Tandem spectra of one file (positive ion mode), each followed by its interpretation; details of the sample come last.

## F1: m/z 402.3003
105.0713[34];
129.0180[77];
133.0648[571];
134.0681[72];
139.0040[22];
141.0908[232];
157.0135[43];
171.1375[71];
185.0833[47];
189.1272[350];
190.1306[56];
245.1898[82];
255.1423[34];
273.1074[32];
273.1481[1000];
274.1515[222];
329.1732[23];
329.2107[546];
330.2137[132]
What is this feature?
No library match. Ranked ion formulas (unconfirmed): C25H40NO3+ (57% of fragment height). The first would be C25H39NO3 as [M+H]+. If C25H40NO3+: fragments: 329.2107 C21H29O3+, 273.1481 C17H21O3+, 245.1898 C17H25O+, 189.1272 C13H17O+, 171.1375 C10H19O2+, 141.0908 C8H13O2+, 133.0648 C9H9O+. It comes off at 343 s.

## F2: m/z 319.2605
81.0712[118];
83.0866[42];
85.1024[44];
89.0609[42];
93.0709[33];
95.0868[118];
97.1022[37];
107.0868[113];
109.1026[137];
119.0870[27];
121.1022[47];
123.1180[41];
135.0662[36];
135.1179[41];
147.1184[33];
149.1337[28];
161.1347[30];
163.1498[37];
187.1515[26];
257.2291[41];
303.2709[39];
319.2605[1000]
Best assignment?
The ion is C19H36NaO2+. This scan alone may not settle the call. It comes off at 344 s.

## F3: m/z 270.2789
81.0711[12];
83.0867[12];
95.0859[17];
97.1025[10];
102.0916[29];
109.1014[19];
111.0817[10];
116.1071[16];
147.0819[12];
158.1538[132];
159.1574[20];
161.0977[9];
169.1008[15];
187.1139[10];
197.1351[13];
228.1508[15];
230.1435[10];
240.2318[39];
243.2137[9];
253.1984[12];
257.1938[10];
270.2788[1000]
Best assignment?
C17H36NO+; most likely C17H35NO as [M+H]+. No structure assigned. Confidence 0.87. It comes off at 345 s.
Candidates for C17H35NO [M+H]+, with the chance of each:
- 0.27 N-octylnonanamide, CCCCCCCCNC(=O)CCCCCCCC
- 0.04 7-methyl-N-octyloctanamide, CCCCCCCCNC(=O)CCCCCC(C)C
- 0.69 something else
Assigned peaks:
- 270.2788 = precursor
- 240.2318 = C15H30NO+ (loss of C2H6)
- 158.1538 = C9H20NO+ (loss of C8H16)
- 116.1071 = C6H14NO+ (loss of C11H22)
- 111.0817 = C7H11O+ (loss of C10H25N)
- 109.1014 = C8H13+ (loss of C9H23NO)
- 102.0916 = C5H12NO+ (loss of C12H24)
- 95.0859 = C7H11+ (loss of C10H25NO)
- 83.0867 = C6H11+ (loss of C11H25NO)

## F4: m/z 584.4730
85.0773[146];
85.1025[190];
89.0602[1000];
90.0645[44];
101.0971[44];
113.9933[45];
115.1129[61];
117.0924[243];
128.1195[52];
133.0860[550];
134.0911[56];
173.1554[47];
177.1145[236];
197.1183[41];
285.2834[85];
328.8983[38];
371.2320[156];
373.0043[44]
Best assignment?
The ion is C30H66NO9+. This scan alone may not settle the call. Confidence 0.91. It comes off at 346 s.
Assigned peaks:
- 197.1183 = C11H17O3+
- 177.1145 = C11H15NO+•
- 133.0860 = C6H13O3+
- 115.1129 = C7H15O+
- 101.0971 = C6H13O+
- 89.0602 = C4H9O2+

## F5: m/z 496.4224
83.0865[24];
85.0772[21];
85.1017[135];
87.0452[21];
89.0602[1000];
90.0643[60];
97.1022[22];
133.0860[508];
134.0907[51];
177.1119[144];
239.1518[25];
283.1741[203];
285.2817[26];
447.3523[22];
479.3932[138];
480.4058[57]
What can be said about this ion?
C26H58NO7+; most likely C26H54O7 as [M+NH4]+. No structure assigned. This scan alone may not settle the call. Confidence 0.77. It comes off at 347 s.
Candidates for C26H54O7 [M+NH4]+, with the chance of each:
- 0.25 3,6,9,12,15,18-Hexaoxadotriacontan-1-ol, CCCCCCCCCCCCCCOCCOCCOCCOCCOCCOCCO
- 0.05 CCCCCCCCCCCCC(C)OCCOCCOCCOCCOCCOCCO (in silico)
- 0.70 something else
Assigned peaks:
- 479.3932 = C26H55O7+ (loss of NH3)
- 85.1017 = C6H13+

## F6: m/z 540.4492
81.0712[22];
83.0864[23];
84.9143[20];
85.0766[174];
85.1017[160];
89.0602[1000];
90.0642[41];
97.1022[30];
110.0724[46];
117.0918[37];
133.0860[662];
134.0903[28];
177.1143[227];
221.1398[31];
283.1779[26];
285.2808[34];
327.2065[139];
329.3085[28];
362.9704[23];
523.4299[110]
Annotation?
Tentative composition C28H62NO8+. Likely class: Organooxygen compounds. Confidence 0.81. It comes off at 347 s.
Assigned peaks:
- 85.1017 = C6H13+

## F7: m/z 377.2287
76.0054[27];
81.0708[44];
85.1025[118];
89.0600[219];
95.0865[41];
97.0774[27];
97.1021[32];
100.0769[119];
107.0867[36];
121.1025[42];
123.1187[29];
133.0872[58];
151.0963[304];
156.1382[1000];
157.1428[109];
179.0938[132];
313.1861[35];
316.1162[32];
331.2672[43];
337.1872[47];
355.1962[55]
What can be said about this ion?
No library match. Ranked ion formulas (unconfirmed): C17H33N2O7+ (46% of fragment height). Small ions: 89.0600 C4H9O2+. It comes off at 347 s.

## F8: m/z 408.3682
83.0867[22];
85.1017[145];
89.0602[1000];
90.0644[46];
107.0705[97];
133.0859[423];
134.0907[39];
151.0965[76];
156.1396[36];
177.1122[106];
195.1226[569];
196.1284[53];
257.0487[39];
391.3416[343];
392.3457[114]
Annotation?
[M+NH4]+ of C22H46O5; a weak lead is 2-[2-[2-(2-tetradecoxyethoxy)ethoxy]ethoxy]ethanol, CCCCCCCCCCCCCCOCCOCCOCCOCCO or something close to it. Confidence 0.69. It comes off at 348 s.
Candidates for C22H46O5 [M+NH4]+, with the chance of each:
- 0.69 2-[2-[2-(2-tetradecoxyethoxy)ethoxy]ethoxy]ethanol, CCCCCCCCCCCCCCOCCOCCOCCOCCO
- 0.31 something else
Assigned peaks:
- 391.3416 = C22H47O5+ (loss of NH3)
- 195.1226 = C8H19O5+
- 151.0965 = C6H15O4+
- 107.0705 = C4H11O3+
- 85.1017 = C6H13+

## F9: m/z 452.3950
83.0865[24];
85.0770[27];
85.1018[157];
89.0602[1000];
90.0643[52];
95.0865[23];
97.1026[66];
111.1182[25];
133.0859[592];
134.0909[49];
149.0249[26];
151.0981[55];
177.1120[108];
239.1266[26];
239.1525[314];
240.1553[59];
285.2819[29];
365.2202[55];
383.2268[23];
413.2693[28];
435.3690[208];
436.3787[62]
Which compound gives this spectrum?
[M+NH4]+ of C24H50O6; a weak lead is CCCCCCCCCCCCCCOCCOCCOCCOCCOCCO or something close to it. Likely class: Organooxygen compounds. Confidence 0.55. It comes off at 348 s.
Candidates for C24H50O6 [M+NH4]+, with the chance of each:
- 0.55 CCCCCCCCCCCCCCOCCOCCOCCOCCOCCO
- 0.45 something else
Assigned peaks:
- 435.3690 = C24H51O6+ (loss of NH3)
- 85.1018 = C6H13+

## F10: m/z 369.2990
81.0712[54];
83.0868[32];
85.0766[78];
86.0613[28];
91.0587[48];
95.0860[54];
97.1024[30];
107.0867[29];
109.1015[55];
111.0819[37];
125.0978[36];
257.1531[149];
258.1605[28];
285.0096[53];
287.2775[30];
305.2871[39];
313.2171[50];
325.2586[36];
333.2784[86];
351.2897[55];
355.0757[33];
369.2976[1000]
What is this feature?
Tentative composition C20H42NaO4+. This ion alone may not settle the call. It comes off at 348 s.

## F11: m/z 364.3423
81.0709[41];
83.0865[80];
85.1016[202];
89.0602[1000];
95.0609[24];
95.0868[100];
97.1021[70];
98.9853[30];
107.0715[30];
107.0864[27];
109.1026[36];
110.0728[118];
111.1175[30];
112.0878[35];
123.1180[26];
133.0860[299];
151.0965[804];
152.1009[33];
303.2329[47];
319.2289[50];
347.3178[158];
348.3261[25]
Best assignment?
[M+NH4]+ of C20H42O4; a weak lead is 2-[2-(2-tetradecoxyethoxy)ethoxy]ethanol, CCCCCCCCCCCCCCOCCOCCOCCO or something close to it. Likely class: Organooxygen compounds. Confidence 0.59. It comes off at 349 s.
Candidates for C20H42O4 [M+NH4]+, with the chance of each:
- 0.59 2-[2-(2-tetradecoxyethoxy)ethoxy]ethanol, CCCCCCCCCCCCCCOCCOCCOCCO
- 0.41 something else
Assigned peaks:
- 347.3178 = C20H43O4+ (loss of NH3)
- 151.0965 = C6H15O4+
- 97.1021 = C7H13+
- 85.1016 = C6H13+
- 83.0865 = C6H11+
- 81.0709 = C6H9+

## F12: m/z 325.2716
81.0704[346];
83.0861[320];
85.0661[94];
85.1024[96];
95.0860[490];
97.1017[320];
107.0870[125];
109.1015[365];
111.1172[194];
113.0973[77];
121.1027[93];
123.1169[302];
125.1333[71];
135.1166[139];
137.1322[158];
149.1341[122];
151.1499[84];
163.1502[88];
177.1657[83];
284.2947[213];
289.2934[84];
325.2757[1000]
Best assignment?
Tentative composition C20H37O3+. Confidence 0.80. It comes off at 349 s.
Assigned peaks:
- 325.2757 = precursor
- 137.1322 = C10H17+ (loss of C10H20O3)
- 135.1166 = C10H15+ (loss of C10H22O3)
- 125.1333 = C9H17+
- 123.1169 = C9H15+
- 113.0973 = C7H13O+
- 111.1172 = C8H15+
- 109.1015 = C8H13+
- 97.1017 = C7H13+
- 95.0860 = C7H11+
- 83.0861 = C6H11+
- 81.0704 = C6H9+

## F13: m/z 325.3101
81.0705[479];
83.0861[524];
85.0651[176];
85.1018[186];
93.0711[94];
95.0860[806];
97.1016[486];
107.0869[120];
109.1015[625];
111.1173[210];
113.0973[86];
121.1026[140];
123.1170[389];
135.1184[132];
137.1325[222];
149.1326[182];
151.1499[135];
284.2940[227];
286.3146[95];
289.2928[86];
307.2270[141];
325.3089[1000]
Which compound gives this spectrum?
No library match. Ranked ion formulas (unconfirmed): C21H41O2+ (67% of fragment height). The first would be C21H40O2 as [M+H]+. If C21H41O2+: fragment formulas: 149.1326 C11H17+, 137.1325 C10H17+, 123.1170 C9H15+, 113.0973 C7H13O+, 111.1173 C8H15+, 109.1015 C8H13+, 97.1016 C7H13+, 95.0860 C7H11+, 85.1018 C6H13+, 85.0651 C5H9O+, 83.0861 C6H11+, 81.0705 C6H9+. It comes off at 350 s.

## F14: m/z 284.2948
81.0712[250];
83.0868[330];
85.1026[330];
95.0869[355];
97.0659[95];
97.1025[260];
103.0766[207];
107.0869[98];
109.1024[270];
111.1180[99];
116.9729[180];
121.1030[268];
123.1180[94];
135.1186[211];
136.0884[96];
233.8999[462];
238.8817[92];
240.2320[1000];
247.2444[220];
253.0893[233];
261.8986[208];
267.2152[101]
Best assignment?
C18H38NO+; most likely C18H37NO as [M+H]+. No structure assigned. It comes off at 351 s.

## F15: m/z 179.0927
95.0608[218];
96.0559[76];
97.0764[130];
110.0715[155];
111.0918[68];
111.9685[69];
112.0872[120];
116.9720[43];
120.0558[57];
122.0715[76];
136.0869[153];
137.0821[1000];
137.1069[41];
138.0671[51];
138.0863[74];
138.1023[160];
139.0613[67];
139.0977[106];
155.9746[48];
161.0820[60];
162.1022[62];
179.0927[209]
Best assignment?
C8H11N4O+; most likely C8H10N4O as [M+H]+. No structure assigned. Confidence 0.83. It comes off at 351 s.
Assigned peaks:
- 179.0927 = precursor
- 161.0820 = C8H9N4+ (loss of H2O)
- 139.0613 = C5H7N4O+ (loss of C3H4)
- 138.0671 = C6H8N3O+ (loss of C2H3N)
- 137.0821 = C6H9N4+ (loss of C2H2O)
- 136.0869 = C7H10N3+ (loss of HNCO)
- 122.0715 = C6H8N3+ (loss of C2H3NO)
- 120.0558 = C6H6N3+ (loss of C2H5NO)
- 112.0872 = C5H10N3+ (loss of C3HNO)
- 111.0918 = C6H11N2+ (loss of C2N2O)
- 110.0715 = C5H8N3+ (loss of C3H3NO)
- 97.0764 = C5H9N2+ (loss of C3H2N2O)
- 96.0559 = C4H6N3+ (loss of C4H5NO)
- 95.0608 = C5H7N2+ (loss of C3H4N2O)

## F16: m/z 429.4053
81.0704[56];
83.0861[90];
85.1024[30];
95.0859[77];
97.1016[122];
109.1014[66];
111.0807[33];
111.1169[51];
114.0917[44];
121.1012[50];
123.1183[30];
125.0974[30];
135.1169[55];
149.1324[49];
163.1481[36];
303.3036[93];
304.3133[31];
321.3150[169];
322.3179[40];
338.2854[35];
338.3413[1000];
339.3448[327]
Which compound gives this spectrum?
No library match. No confident formula. Small ions: 135.1169 C10H15+, 121.1012 C9H13+, 111.1169 C8H15+, 109.1014 C8H13+, 97.1016 C7H13+, 95.0859 C7H11+, 83.0861 C6H11+, 81.0704 C6H9+. It comes off at 352 s.

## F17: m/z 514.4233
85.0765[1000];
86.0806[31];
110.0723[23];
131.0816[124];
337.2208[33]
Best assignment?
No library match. No confident formula. Small ions: 131.0816 C5H11N2O2+, 85.0765 C4H9N2+. It comes off at 352 s.

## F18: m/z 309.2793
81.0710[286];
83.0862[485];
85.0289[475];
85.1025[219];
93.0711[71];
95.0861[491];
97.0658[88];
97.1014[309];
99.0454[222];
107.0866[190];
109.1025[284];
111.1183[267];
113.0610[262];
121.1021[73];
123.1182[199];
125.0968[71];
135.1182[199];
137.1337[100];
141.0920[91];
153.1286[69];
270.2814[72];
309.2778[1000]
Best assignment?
Tentative composition C20H37O2+. This scan alone may not settle the call. Confidence 0.84. It comes off at 353 s.
Assigned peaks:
- 309.2778 = precursor
- 153.1286 = C10H17O+ (loss of C10H20O)
- 141.0920 = C8H13O2+ (loss of C12H24)
- 137.1337 = C10H17+ (loss of C10H20O2)
- 125.0968 = C8H13O+ (loss of C12H24O)
- 121.1021 = C9H13+ (loss of C11H24O2)
- 107.0866 = C8H11+
- 97.1014 = C7H13+
- 97.0658 = C6H9O+
- 95.0861 = C7H11+
- 85.0289 = C4H5O2+
- 83.0862 = C6H11+
- 81.0710 = C6H9+

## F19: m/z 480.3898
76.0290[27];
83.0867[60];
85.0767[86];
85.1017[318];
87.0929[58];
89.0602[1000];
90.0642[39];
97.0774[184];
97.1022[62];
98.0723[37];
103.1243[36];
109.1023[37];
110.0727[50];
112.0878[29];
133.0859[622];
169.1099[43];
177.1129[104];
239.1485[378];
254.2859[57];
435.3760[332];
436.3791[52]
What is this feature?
Tentative composition C25H54NO7+. Confidence 0.66. It comes off at 353 s.
Assigned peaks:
- 254.2859 = C17H36N+
- 239.1485 = C10H23O6+
- 97.1022 = C7H13+
- 85.1017 = C6H13+
- 83.0867 = C6H11+

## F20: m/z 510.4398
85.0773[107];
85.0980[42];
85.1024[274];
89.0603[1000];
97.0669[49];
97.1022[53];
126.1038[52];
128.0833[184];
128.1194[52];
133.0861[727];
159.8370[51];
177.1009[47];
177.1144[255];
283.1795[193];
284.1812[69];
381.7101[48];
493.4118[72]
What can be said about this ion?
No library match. No confident formula. Small ions: 133.0861 C6H13O3+, 89.0603 C4H9O2+. It comes off at 354 s.

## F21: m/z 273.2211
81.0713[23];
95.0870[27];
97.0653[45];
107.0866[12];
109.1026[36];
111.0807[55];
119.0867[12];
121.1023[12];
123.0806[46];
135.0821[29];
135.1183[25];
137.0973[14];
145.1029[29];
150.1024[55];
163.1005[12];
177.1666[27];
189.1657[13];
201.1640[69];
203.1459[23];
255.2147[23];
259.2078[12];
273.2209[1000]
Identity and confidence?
Tentative composition C19H29O+. This scan alone may not settle the call. It comes off at 354 s.

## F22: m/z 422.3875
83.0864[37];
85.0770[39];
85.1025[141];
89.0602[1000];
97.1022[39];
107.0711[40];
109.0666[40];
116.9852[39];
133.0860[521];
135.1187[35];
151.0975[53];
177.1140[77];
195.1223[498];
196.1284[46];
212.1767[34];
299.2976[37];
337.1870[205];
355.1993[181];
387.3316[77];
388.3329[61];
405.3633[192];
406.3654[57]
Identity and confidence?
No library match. No confident formula. Mass differences fit NH3 to 405.3633. Small ions: 89.0602 C4H9O2+. It comes off at 355 s.

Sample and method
Species: Homo sapiens
Mass spectrometer: Q Exactive
Preparation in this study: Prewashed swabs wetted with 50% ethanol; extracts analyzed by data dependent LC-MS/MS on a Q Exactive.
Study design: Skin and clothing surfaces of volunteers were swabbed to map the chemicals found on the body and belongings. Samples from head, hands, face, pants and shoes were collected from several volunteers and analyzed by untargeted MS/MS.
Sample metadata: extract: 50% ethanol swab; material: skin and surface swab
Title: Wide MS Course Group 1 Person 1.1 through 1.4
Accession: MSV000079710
